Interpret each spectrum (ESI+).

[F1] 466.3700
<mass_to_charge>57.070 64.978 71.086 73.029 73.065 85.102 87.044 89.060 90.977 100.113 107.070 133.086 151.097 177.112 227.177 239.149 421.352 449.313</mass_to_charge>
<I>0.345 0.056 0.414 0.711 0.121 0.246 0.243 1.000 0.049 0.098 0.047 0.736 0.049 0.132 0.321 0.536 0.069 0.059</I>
<ion>"C4H9+" "" "C5H11+" "C3H5O2+" "C4H9O+" "C6H13+" "C4H7O2+" "" "" "" "C4H11O3+" "" "C6H15O4+" "" "" "C10H23O6+" "C23H49O6+ loss of CH3NO" ""</ion>
What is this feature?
C24H52NO7+; most likely C24H48O7 as [M+NH4]+. No structure assigned. (p = 0.88). It comes off at 7.2 min.
Chance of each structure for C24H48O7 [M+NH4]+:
- CCCCCCCCCCCCCC(=O)OCCOCCOCCOCCOCCO, p=7%
- CCCCCCCCCCCCCOCCOCCOCCOCCOCCOC=O (in silico), p=7%
- CCCCCCCCCCCCOCCOCCOCCOCCOCCOC(C)=O, p=4%
- something else, p=82%

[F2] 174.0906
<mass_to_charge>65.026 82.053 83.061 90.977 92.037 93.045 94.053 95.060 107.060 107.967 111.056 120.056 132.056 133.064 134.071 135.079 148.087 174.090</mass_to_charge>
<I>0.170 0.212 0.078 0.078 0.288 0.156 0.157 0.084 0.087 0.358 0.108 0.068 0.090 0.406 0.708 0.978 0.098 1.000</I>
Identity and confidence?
Tentative formulas, best first: C11H12NO+, score 0.72. If right, neutral C11H11NO, [M+H]+. If C11H12NO+: assigned ions: 135.079 C9H11O+, 133.064 C9H9O+. It comes off at 7.3 min.

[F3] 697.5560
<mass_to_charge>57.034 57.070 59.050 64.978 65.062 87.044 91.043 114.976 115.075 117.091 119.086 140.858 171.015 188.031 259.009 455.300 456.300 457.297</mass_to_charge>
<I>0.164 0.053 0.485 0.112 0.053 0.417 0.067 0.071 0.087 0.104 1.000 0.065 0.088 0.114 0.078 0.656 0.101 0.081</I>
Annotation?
Fragments with one fitting formula: 87.044 C4H7O2+, 59.050 C3H7O+, 57.070 C4H9+, 57.034 C3H5O+. It comes off at 7.3 min.

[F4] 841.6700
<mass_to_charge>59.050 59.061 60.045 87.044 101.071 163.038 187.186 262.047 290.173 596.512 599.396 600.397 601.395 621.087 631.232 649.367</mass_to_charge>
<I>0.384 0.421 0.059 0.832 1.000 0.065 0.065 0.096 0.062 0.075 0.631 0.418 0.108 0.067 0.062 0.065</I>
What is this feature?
Fragments with one fitting formula: 101.071 C4H9N2O+, 87.044 C4H7O2+, 60.045 C2H6NO+, 59.061 C2H7N2+, 59.050 C3H7O+. It comes off at 7.3 min.

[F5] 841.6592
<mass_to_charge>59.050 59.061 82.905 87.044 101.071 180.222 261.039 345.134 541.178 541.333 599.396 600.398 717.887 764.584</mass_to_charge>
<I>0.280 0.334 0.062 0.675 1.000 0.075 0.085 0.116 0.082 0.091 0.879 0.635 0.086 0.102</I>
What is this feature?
Fragments with one fitting formula: 101.071 C4H9N2O+, 87.044 C4H7O2+, 59.061 C2H7N2+, 59.050 C3H7O+. It comes off at 7.5 min.

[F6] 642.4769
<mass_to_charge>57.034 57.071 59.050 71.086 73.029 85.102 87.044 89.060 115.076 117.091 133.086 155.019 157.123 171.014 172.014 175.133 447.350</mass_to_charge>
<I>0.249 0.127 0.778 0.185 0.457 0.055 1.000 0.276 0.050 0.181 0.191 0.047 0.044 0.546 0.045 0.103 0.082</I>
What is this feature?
Fragments with one fitting formula: 89.060 C4H9O2+, 87.044 C4H7O2+, 85.102 C6H13+, 73.029 C3H5O2+, 71.086 C5H11+, 59.050 C3H7O+, 57.071 C4H9+, 57.034 C3H5O+. Commonly read as 89.060 (polyethylene glycol unit), though other structures fit. It comes off at 7.2 min.

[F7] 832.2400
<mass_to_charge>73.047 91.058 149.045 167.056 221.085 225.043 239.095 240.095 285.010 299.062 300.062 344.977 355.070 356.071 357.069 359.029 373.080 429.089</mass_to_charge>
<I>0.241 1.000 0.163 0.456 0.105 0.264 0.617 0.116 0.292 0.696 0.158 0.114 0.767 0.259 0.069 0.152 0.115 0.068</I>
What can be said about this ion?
Likely siloxane background ion. (p = 0.95). It comes off at 7.2 min.

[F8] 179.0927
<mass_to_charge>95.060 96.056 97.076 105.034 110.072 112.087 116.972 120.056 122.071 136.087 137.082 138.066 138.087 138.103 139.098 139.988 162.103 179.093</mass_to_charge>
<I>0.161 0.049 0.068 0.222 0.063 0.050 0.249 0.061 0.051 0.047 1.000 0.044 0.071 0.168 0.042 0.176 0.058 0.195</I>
<ion>"C5H7N2+ loss of C3H4N2O" "C4H6N3+ loss of C4H5NO" "C5H9N2+ loss of C3H2N2O" "" "C5H8N3+ loss of C3H3NO" "C5H10N3+ loss of C3HNO" "" "C6H6N3+ loss of C2H5NO" "C6H8N3+ loss of C2H3NO" "C7H10N3+ loss of HNCO" "C6H9N4+ loss of C2H2O" "C6H8N3O+ loss of C2H3N" "" "" "" "" "" "precursor"</ion>
Annotation?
C8H11N4O+; most likely C8H10N4O as [M+H]+. No structure assigned. (p = 0.81). It comes off at 7.5 min.

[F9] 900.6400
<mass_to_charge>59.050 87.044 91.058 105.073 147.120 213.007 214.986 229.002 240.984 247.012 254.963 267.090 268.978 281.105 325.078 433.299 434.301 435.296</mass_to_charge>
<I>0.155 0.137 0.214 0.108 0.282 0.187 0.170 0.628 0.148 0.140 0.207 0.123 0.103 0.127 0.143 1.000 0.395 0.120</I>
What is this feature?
Fragments with one fitting formula: 87.044 C4H7O2+, 59.050 C3H7O+. It comes off at 7.2 min.

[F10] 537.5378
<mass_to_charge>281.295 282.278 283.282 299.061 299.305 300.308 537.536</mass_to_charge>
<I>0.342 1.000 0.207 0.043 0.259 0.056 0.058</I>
<ion>"C18H37N2+" "C18H36NO+" "" "" "C18H39N2O+" "" "precursor"</ion>
What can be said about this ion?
Tentatively N-[2-(hexadecanoylamino)ethyl]hexadecanamide, CCCCCCCCCCCCCCCC(=O)NCCNC(=O)CCCCCCCCCCCCCCC or a related isomer (C34H68N2O2, [M+H]+). Class: Fatty Acyls. (p = 0.68). It comes off at 7.4 min.
Chance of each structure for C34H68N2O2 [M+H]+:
- N-[2-(hexadecanoylamino)ethyl]hexadecanamide, CCCCCCCCCCCCCCCC(=O)NCCNC(=O)CCCCCCCCCCCCCCC, p=68%
- something else, p=32%

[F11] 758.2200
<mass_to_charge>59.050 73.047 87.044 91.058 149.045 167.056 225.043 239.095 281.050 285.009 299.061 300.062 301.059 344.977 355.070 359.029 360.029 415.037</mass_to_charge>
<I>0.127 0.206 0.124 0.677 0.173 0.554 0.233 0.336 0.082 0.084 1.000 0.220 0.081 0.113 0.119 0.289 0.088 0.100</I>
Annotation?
Likely siloxane background ion. (p = 0.95). It comes off at 7.2 min.

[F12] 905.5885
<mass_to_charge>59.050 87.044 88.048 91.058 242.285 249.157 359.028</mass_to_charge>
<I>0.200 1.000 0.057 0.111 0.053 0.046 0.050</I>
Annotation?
Fragments with one fitting formula: 87.044 C4H7O2+, 59.050 C3H7O+. It comes off at 7.2 min.

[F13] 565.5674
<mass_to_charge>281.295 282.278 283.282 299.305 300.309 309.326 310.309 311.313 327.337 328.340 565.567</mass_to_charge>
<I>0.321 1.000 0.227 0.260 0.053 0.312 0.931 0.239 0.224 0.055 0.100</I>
<ion>"C18H37N2+" "C18H36NO+" "" "C18H39N2O+" "" "C20H41N2+" "C20H40NO+" "" "C20H43N2O+" "" "precursor"</ion>
What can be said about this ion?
[M+H]+ of C36H72N2O2; probably N-[2-(hexadecanoylamino)ethyl]octadecanamide, CCCCCCCCCCCCCCCCCC(=O)NCCNC(=O)CCCCCCCCCCCCCCC or a near isomer. (p = 0.73). It comes off at 7.3 min.
Chance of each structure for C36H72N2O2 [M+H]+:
- N-[2-(hexadecanoylamino)ethyl]octadecanamide, CCCCCCCCCCCCCCCCCC(=O)NCCNC(=O)CCCCCCCCCCCCCCC, p=73%
- something else, p=27%

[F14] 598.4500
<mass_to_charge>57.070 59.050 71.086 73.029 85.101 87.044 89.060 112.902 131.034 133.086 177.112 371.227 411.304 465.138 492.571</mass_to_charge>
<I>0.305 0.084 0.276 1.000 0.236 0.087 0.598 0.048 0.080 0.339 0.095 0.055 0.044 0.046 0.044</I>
<ion>"C4H9+" "C3H7O+" "C5H11+" "C3H5O2+" "C6H13+" "C4H7O2+" "C4H9O2+" "" "C5H7O4+" "C6H13O3+" "C8H17O4+" "C16H35O9+" "" "" ""</ion>
What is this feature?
Ion formula probably C30H64NO10+. (p = 0.60). It comes off at 7.4 min.
Chance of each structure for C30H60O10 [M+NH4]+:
- CCCCCCCCCCCCCC(=O)OCCOCCOCCOCCOCCOCCOCCOCCO, p=12%
- CCCCCCCCCCCCOCCOCCOCCOCCOCCOCCOCCOCCOC(C)=O, p=3%
- something else, p=85%

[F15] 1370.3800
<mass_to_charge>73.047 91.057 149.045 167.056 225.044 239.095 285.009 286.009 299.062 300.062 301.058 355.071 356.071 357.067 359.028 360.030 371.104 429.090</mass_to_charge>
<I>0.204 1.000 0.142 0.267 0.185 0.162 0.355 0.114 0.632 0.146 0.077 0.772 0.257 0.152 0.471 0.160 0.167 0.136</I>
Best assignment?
Likely siloxane background ion. (p = 0.95). It comes off at 7.2 min.

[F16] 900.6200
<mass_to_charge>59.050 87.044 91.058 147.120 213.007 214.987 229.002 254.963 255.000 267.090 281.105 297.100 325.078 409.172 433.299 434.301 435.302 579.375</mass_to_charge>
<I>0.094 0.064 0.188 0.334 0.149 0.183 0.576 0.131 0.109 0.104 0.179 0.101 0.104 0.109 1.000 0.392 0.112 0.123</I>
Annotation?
Fragments with one fitting formula: 87.044 C4H7O2+, 59.050 C3H7O+. It comes off at 7.2 min.

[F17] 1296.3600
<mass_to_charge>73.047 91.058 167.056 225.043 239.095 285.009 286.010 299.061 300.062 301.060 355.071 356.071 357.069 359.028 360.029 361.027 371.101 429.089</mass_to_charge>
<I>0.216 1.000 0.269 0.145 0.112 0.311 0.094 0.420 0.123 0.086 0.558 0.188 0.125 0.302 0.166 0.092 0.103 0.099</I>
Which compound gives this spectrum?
Likely siloxane background ion. (p = 0.95). It comes off at 7.4 min.

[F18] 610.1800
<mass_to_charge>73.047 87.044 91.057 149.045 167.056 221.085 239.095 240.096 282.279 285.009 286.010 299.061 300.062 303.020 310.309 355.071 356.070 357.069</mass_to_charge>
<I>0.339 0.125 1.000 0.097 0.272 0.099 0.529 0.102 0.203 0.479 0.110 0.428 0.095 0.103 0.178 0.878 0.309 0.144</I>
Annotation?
Likely siloxane background ion. (p = 0.95). It comes off at 7.3 min.

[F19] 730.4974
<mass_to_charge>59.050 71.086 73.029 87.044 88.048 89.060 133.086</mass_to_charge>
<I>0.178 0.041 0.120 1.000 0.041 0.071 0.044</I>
<ion>"C3H7O+" "C5H11+" "C3H5O2+" "C4H7O2+" "" "C4H9O2+" "C6H13O3+"</ion>
Which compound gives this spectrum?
Ion formula probably C35H72NO14+. (p = 0.64). It comes off at 7.2 min.

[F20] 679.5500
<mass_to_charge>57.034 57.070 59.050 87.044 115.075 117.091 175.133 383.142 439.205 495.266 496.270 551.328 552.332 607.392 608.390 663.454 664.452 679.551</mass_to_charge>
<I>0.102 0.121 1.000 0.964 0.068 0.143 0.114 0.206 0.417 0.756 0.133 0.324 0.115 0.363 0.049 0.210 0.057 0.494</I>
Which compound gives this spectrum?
Fragments with one fitting formula: 87.044 C4H7O2+, 59.050 C3H7O+, 57.070 C4H9+, 57.034 C3H5O+. It comes off at 7.3 min.

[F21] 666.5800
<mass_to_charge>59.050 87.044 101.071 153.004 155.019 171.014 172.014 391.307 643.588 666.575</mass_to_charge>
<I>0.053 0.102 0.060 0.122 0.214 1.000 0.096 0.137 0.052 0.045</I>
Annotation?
Fragments with one fitting formula: 101.071 C4H9N2O+, 87.044 C4H7O2+, 59.050 C3H7O+. It comes off at 7.3 min.

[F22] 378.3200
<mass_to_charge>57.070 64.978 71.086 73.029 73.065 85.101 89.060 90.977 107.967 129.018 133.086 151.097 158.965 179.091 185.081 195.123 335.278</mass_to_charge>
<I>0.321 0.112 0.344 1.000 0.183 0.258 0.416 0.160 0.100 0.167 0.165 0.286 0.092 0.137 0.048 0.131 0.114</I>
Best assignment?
Fragments with one fitting formula: 89.060 C4H9O2+, 85.101 C6H13+, 73.029 C3H5O2+, 71.086 C5H11+, 57.070 C4H9+. Commonly read as 89.060 (polyethylene glycol unit), though other structures fit. Tentative formulas, best first: C20H44NO5+, score 0.29. It comes off at 7.4 min.

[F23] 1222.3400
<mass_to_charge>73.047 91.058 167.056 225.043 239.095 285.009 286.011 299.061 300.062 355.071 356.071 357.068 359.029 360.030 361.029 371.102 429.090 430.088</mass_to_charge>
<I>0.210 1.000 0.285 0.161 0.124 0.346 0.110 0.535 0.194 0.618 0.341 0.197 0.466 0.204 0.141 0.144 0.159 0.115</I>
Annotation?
Likely siloxane background ion. (p = 0.95). It comes off at 7.3 min.

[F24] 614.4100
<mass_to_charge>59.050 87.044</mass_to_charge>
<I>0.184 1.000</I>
<ion>"C3H7O+" "C4H7O2+"</ion>
Identity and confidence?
Ion formula probably C29H60NO12+. (p = 0.52). It comes off at 7.4 min.

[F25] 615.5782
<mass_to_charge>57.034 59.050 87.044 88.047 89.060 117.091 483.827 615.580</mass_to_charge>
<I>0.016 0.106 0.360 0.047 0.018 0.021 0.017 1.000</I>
<ion>"C3H5O+" "C3H7O+" "C4H7O2+" "" "" "C6H13O2+" "" "precursor"</ion>
Annotation?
[M+Na]+ of C38H76N2O2; probably CCCCCCCCCCCCCCCCCC(=O)NCCNC(=O)CCCCCCCCCCCCCCCCC or a near isomer. This ion alone may not settle the call. (p = 0.70). It comes off at 7.5 min.

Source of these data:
Acquired on: Q Exactive
Method: Q Exactive, Vanquish, DDA, positive mode
Run type: blank
Title: cyclic peptide 94NPD2 - positive mode
MassIVE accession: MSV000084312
